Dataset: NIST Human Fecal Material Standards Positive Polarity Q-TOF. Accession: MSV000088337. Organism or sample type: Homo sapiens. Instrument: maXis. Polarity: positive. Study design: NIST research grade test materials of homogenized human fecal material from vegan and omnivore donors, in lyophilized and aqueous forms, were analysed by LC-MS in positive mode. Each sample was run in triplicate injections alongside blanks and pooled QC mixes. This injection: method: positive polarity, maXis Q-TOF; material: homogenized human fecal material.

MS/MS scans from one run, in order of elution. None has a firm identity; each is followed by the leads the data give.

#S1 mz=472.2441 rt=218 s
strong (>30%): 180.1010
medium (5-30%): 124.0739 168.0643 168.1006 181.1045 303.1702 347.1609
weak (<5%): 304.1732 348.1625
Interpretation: Low-mass fragments fit 168.0643 C8H10NO3+. Candidate ion formulas, none certain: C25H34N3O6+, score 0.32.

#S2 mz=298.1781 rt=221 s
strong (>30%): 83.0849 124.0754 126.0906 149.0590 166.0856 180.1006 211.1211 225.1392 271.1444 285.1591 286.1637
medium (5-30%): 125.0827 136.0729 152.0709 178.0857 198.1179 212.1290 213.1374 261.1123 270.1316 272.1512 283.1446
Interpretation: Low-mass fragments fit 166.0856 C9H12NO2+, 126.0906 C7H12NO+, 124.0754 C7H10NO+, 83.0849 C6H11+.

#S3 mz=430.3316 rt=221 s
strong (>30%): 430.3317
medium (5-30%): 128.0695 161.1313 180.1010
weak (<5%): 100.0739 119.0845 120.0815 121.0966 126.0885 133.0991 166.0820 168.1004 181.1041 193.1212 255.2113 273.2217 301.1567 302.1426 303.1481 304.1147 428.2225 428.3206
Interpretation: Low-mass fragments fit 161.1313 C12H17+, 119.0845 C9H11+. Candidate ion formulas, none certain: C27H44NO3+, score 0.21.

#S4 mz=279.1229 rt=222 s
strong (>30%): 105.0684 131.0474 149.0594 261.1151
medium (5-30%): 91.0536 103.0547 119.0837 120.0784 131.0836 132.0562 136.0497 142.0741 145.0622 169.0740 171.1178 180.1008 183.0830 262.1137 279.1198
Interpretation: Low-mass fragments fit 131.0836 C10H11+, 119.0837 C9H11+, 105.0684 C8H9+, 91.0536 C7H7+.

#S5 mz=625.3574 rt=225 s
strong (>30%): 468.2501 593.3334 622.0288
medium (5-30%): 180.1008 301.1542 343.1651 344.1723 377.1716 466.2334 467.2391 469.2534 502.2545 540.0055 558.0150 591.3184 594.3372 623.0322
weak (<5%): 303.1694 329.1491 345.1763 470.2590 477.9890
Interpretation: Likely formula C34H48N4O7 ([M+H]+, ion C34H49N4O7+).

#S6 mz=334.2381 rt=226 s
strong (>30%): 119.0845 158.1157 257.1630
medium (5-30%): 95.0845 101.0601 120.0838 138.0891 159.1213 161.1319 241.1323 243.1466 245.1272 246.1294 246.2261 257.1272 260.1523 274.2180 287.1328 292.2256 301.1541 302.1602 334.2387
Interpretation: Best ion formula, uncertain: C20H32NO3+. This scan alone may not settle the call.

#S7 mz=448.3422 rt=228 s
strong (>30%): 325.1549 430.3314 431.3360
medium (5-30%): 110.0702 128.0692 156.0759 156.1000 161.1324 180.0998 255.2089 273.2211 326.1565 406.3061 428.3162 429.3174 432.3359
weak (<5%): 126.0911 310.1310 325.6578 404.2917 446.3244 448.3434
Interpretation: Ion formula C27H46NO4+; adduct and structure open. This scan alone may not settle the call.

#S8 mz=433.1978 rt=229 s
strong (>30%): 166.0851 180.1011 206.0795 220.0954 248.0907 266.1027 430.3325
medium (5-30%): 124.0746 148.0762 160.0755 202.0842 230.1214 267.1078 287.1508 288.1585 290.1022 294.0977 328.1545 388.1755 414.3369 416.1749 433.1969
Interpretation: Unassigned.

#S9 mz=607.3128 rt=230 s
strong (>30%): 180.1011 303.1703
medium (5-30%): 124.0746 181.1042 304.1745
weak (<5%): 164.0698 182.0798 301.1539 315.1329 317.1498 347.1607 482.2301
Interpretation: Likely formula C33H42N4O7 ([M+H]+, ion C33H43N4O7+). Likely class: Tetrapyrroles and derivatives. Confidence 0.89.
Peak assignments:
- m/z 124.0746 C7H10NO+
- m/z 180.1011 C10H14NO2+

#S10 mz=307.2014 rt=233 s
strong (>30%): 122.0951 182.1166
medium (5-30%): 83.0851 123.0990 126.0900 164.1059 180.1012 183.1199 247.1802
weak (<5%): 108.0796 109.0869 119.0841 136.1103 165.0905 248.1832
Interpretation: Best ion formula, uncertain: C17H27N2O3+. Confidence 0.51.
Peak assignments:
- m/z 83.0851 C6H11+
- m/z 122.0951 C8H12N+
- m/z 126.0900 C7H12NO+
- m/z 136.1103 C9H14N+
- m/z 164.1059 C10H14NO+
- m/z 180.1012 C10H14NO2+
- m/z 182.1166 C10H16NO2+

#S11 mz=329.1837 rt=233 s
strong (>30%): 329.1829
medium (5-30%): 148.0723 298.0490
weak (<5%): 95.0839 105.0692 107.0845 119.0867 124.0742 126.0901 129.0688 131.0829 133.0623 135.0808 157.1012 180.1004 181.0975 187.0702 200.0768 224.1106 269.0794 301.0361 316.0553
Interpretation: Best ion formula, uncertain: C17H26N2NaO3+. Confidence 0.53.
Peak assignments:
- m/z 95.0839 C7H11+
- m/z 105.0692 C8H9+
- m/z 107.0845 C8H11+
- m/z 124.0742 C7H10NO+
- m/z 126.0901 C7H12NO+
- m/z 129.0688 C10H9+
- m/z 133.0623 C7H10NaO+
- m/z 148.0723 C7H11NNaO+
- m/z 180.1004 C10H14NO2+
- m/z 329.1829 precursor

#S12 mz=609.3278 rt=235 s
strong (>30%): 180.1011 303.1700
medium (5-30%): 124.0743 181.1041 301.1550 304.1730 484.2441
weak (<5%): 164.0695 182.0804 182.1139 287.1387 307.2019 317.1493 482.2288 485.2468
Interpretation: Likely formula C33H44N4O7 ([M+H]+, ion C33H45N4O7+). Likely class: Tetrapyrroles and derivatives. Confidence 0.87.
Peak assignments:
- m/z 124.0743 C7H10NO+
- m/z 180.1011 C10H14NO2+
- m/z 182.0804 C9H12NO3+
- m/z 303.1700 C20H21N3+•
- m/z 484.2441 C31H34NO4+
Chance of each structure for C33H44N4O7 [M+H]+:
- CCC1=C(C)C(Cc2[nH]c(Cc3[nH]c(CC4NC(=O)C(C)=C4CCO)c(C)c3CCC(=O)O)c(CCC(=O)O)c2C)NC1=O: 0.30
- CC=C1C(=O)NC(Cc2[nH]c(Cc3[nH]c(=CC4NC(=O)C(C)C4CC)c(=CO)c3CCC(=O)O)c(CCC(=O)O)c2C)C1C: 0.04
- CCC1C(=O)NC(Cc2[nH]c(Cc3[nH]c(C=C4NC(=O)C(C)C4CC)c(C)c3CCC(=O)O)c(CCC(=O)O)c2C)C1=CO: 0.04
- other: 0.62

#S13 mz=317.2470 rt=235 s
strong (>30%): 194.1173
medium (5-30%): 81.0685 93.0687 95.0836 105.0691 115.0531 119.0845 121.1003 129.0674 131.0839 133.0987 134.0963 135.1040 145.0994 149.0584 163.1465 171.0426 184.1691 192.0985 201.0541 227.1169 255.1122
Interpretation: Ion formula C21H33O2+; adduct and structure open. Some main peaks are unassigned, so the spectrum may be mixed.

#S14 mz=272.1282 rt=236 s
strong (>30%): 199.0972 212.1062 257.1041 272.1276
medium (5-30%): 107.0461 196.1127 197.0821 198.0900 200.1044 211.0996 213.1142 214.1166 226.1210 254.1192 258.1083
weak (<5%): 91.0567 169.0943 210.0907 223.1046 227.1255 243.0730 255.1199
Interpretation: Best ion formula, uncertain: C16H18NO3+. This spectrum alone may not be enough to confirm it. Confidence 0.72.
Peak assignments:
- m/z 197.0821 C13H11NO+•
- m/z 198.0900 C13H12NO+ (loss of C3H6O2)
- m/z 199.0972 C13H13NO+•
- m/z 200.1044 C13H14NO+ (loss of C3H4O2)
- m/z 210.0907 C14H12NO+ (loss of C2H6O2)
- m/z 212.1062 C14H14NO+ (loss of C2H4O2)
- m/z 213.1142 C14H15NO+•
- m/z 226.1210 C15H16NO+ (loss of CH2O2)
- m/z 272.1276 precursor

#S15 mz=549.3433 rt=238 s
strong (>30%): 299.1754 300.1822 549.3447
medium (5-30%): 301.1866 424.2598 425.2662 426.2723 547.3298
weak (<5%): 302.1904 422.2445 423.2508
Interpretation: Likely formula C32H44N4O4 ([M+H]+, ion C32H45N4O4+). Likely class: Tetrapyrroles and derivatives. This scan alone may not settle the call. Confidence 0.86.
Peak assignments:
- m/z 299.1754 C23H23+
- m/z 300.1822 C18H24N2O2+•
- m/z 424.2598 C30H34NO+
- m/z 425.2662 C27H37O4+
- m/z 549.3447 precursor

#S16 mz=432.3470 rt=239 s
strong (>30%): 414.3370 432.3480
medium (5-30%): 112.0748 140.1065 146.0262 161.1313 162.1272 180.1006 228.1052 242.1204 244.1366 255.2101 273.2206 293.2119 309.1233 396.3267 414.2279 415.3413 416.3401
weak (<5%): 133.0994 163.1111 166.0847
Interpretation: Low-mass fragments fit 162.1272 C11H16N+, 161.1313 C12H17+, 140.1065 C8H14NO+, 112.0748 C6H10NO+.

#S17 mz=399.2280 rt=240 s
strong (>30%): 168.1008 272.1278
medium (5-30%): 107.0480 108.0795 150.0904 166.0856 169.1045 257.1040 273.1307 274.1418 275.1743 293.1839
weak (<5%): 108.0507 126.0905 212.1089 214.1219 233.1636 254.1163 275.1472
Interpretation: Likely formula C23H30N2O4 ([M+H]+, ion C23H31N2O4+). This scan alone may not settle the call. Confidence 0.77.
Peak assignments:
- m/z 107.0480 C7H7O+
- m/z 108.0795 C7H10N+
- m/z 126.0905 C7H12NO+
- m/z 150.0904 C9H12NO+
- m/z 166.0856 C9H12NO2+
- m/z 168.1008 C9H14NO2+
- m/z 233.1636 C14H21N2O+
- m/z 274.1418 C16H20NO3+
- m/z 275.1743 C16H23N2O2+
- m/z 293.1839 C16H25N2O3+

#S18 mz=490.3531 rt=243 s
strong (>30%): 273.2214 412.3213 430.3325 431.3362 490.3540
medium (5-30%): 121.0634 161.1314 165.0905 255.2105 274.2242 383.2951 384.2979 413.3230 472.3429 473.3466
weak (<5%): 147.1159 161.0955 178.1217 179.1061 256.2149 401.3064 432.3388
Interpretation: Best ion formula, uncertain: C29H48NO5+. This scan alone may not settle the call.

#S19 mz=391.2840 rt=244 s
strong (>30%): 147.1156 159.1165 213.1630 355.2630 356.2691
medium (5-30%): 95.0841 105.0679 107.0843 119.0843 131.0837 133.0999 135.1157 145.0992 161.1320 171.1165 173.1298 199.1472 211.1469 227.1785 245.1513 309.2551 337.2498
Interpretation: Likely formula C24H38O4 ([M+H]+, ion C24H39O4+). Likely class: Steroids and steroid derivatives. Confidence 0.79.
Peak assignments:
- m/z 95.0841 C7H11+
- m/z 107.0843 C8H11+
- m/z 119.0843 C9H11+
- m/z 131.0837 C10H11+
- m/z 133.0999 C10H13+
- m/z 135.1157 C10H15+
- m/z 145.0992 C11H13+
- m/z 147.1156 C11H15+
- m/z 159.1165 C12H15+
- m/z 161.1320 C12H17+
- m/z 199.1472 C15H19+
- m/z 211.1469 C16H19+
- m/z 213.1630 C16H21+
- m/z 227.1785 C17H23+
- m/z 245.1513 C16H21O2+
- m/z 309.2551 C23H33+ (loss of CH6O4)
- m/z 337.2498 C24H33O+ (loss of 3 H2O)
Chance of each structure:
- CC(CCC(=O)O)C1CCC2C3CC(=O)C4CC(O)CCC4(C)C3CCC12C as [M+H]+: 0.16
- 3beta,7beta-Dihydroxychol-5-en-24-oic Acid, CC(CCC(=O)O)C1CCC2C3C(O)C=C4CC(O)CCC4(C)C3CCC12C as [M+H]+: 0.06
- Muricholic acid, CC(CCC(=O)O)C1CCC2C3C(O)C(O)C4CC(O)CCC4(C)C3CCC12C as [M+H-H2O]+: 0.04
- 12alpha-hydroxy-3-oxo-5beta-cholan-24-oate, CC(CCC(=O)O)C1CCC2C3CCC4CC(=O)CCC4(C)C3CC(O)C12C as [M+H]+: 0.04
- other: 0.70

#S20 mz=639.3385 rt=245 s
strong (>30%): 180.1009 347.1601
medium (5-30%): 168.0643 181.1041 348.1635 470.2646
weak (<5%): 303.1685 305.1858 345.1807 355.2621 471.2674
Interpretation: Likely formula C34H46N4O8 ([M+H]+, ion C34H47N4O8+). Likely class: Tetrapyrroles and derivatives. Confidence 0.77.
Peak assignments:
- m/z 168.0643 C8H10NO3+
- m/z 180.1009 C10H14NO2+
- m/z 470.2646 C31H36NO3+

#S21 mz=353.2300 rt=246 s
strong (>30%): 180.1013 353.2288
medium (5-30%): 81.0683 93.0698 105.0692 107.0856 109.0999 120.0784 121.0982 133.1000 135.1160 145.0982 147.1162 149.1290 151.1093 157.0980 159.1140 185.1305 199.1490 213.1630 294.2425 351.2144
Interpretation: Best ion formula, uncertain: C20H33O5+. This scan alone may not settle the call.

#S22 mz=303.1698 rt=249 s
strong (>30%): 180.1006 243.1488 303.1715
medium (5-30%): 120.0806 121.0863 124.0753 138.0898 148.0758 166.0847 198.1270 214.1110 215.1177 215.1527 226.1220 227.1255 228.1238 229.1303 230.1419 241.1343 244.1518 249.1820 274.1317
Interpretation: Likely formula C17H22N2O3 ([M+H]+, ion C17H23N2O3+).
